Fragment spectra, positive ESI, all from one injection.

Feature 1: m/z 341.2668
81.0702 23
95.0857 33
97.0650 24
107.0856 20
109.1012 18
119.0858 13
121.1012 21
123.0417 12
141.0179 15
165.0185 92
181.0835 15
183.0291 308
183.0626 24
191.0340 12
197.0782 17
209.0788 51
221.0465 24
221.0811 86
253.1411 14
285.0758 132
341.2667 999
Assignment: Ion formula C18H38NaO4+; adduct and structure open. Another ion of the same compound would help confirm this. Elutes at 13.5 min.

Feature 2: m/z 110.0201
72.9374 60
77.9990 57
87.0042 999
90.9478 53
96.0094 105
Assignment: Likely magnesium adduct ion: MgC2H4N3O+. Confidence 0.92. Elutes at 13.5 min.

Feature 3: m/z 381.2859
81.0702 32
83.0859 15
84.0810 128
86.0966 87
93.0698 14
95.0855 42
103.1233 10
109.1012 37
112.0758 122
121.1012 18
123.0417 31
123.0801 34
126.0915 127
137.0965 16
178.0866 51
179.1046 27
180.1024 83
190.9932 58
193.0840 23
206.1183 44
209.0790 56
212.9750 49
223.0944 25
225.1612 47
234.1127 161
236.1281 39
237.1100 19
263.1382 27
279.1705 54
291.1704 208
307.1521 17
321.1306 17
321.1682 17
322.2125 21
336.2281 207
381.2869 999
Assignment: Losses from the precursor: C2H7N to 336.2281, C3H9N to 322.2125. Small ions: 137.0965 C9H13O+, 126.0915 C7H12NO+, 121.1012 C9H13+, 112.0758 C6H10NO+, 109.1012 C8H13+, 95.0855 C7H11+, 93.0698 C7H9+, 86.0966 C5H12N+, 84.0810 C5H10N+, 83.0859 C6H11+, 81.0702 C6H9+. Formula candidates: C20H37N4O3+ (76% of fragment height). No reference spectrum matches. Elutes at 13.6 min.

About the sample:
Sample origin: Solanum lycopersicum
MS platform: Q Exactive
Preparation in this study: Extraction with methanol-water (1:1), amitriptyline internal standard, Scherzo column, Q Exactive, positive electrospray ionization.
Run details: method: Scherzo column, positive ESI, Q Exactive; material: Core; extract: methanol-water (1:1)
Data set: Tomato Endophyte Positive Mode
Tags: Tomato, Endophyte
